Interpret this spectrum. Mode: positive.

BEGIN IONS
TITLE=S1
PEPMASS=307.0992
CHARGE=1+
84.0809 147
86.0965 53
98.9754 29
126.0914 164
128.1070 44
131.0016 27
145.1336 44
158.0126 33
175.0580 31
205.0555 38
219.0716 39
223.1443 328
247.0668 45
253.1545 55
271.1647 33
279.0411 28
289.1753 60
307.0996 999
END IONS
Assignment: Fragments with one fitting formula: 86.0965 C5H12N+, 84.0809 C5H10N+. RT 0.3 min.

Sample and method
Species: Homo sapiens
Instrument: Q Exactive
Study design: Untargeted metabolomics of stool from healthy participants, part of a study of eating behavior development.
Sample metadata: material: stool; clinical group: healthy; extract: ethanol-water (9:1); method: C18 RP-UHPLC, Q Exactive, positive mode
Project: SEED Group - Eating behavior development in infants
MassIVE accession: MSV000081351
